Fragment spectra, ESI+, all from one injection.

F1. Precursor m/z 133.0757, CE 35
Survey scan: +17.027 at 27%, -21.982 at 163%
large, over 50% | 133.0755 [precursor]
small, up to 15% | 118.0520 [C7H6N2+•], 106.0648 [C7H8N+ (loss of HCN)], 79.0539 [C6H7+ (loss of C2H2N2)]
Best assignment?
[M+H]+ of C8H8N2; best candidate, uncertain: 5-Methylbenzimidazole, Cc1ccc2nc[nH]c2c1. tR 4.0 min.
Candidates for C8H8N2 [M+H]+, with the chance of each: 5-Methylbenzimidazole, Cc1ccc2nc[nH]c2c1 57%; 4-methyl-1H-benzimidazole, Cc1cccc2[nH]cnc12 13%; something else 30%

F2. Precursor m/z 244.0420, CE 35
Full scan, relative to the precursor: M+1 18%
large, over 50% | 244.0416 [precursor]
small, up to 15% | 216.0470 [C12H10NOS+ (loss of CO)], 98.0054 [C4H4NS+ (loss of C9H6O2)], 98.0594, 206.9895, 150.0125 [C8H6OS+•], 120.8374, 62.9342, 215.0388 [C12H9NOS+•], 155.8027, 80.0762, 85.8799
Identity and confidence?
Tentative composition C13H10NO2S+. tR 4.0 min.

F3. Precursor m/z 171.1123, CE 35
large, over 50% | 72.0440 [C3H6NO+ (loss of C5H9NO)], 89.0705 [C3H9N2O+ (loss of C5H6O)]
medium, 15 to 50% | 171.1121 [precursor], 55.0539 [C4H7+ (loss of C4H8N2O2)], 83.0851 [C6H11+ (loss of C2H4N2O2)]
small, up to 15% | 98.0597 [C5H8NO+ (loss of C3H7NO)], 130.0859 [C6H12NO2+ (loss of C2H3N)], 116.0489, 70.0648 [C4H8N+ (loss of C4H7NO2)], 65.0567, 101.9127, 58.0300, 147.1158, 53.9375, 135.0623
What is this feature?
Ion C8H15N2O2+, likely [M+H]+ of C8H14N2O2; structure open. The spectrum may be mixed. tR 4.0 min.
Candidates for C8H14N2O2 [M+H]+, with the chance of each: 2-methyl-5-propan-2-yl-2,5-dihydropyrazine-3,6-diol, CC1N=C(O)C(C(C)C)N=C1O 17%; something else 83%

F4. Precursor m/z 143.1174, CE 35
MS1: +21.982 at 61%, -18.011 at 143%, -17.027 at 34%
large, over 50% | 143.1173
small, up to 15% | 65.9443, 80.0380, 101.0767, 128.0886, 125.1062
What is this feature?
Tentative composition C7H15N2O+. tR 4.0 min.

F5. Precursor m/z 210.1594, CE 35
large, over 50% | 210.1594 [precursor]
medium, 15 to 50% | 111.0911 [C6H11N2+ (loss of C5H9NO)], 70.0647 [C4H8N+ (loss of C7H12N2O)], 167.1043 [C8H13N3O+•]
small, up to 15% | 165.1373 [C10H17N2+ (loss of CH3NO)], 113.1070 [C6H13N2+ (loss of C5H7NO)], 183.9413, 96.8749, 124.1115 [C8H14N+ (loss of C3H6N2O)], 82.1103, 115.8901, 151.9646
What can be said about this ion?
Ion C11H20N3O+, likely [M+H]+ of C11H19N3O; structure open. tR 4.0 min.
Candidates for C11H19N3O [M+H]+, with the chance of each: ethirimol, CCCCc1c(C)[nH]c(NCC)nc1=O 41%; something else 59%

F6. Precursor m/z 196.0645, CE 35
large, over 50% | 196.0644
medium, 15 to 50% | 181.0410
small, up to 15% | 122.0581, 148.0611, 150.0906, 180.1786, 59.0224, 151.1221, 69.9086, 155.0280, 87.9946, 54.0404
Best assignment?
Tentative composition C7H10N5S+. tR 4.1 min.

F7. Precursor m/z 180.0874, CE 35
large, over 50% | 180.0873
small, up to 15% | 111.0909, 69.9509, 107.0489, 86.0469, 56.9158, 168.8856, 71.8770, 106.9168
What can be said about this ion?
Composition C7H10N5O+; not identified further. A better scan would help confirm this. tR 4.1 min.

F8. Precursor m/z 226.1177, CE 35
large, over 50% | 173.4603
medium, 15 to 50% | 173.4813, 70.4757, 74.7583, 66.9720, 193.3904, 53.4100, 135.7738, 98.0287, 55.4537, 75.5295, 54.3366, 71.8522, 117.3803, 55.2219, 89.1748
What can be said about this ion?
Composition C10H16N3O3+; not identified further. A better scan would help confirm this. Some main peaks are unassigned, so the spectrum may be mixed. tR 4.1 min.

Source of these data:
Sample origin: Homo sapiens
Mass spectrometer: Obitrap ID-X Tribrid
Decomposition stage: Skeletonised
Clinical group: deceased body donor
Time: 219 days post-mortem
Material: tibial bone
Method: HILIC, positive ESI, metabolomics
Data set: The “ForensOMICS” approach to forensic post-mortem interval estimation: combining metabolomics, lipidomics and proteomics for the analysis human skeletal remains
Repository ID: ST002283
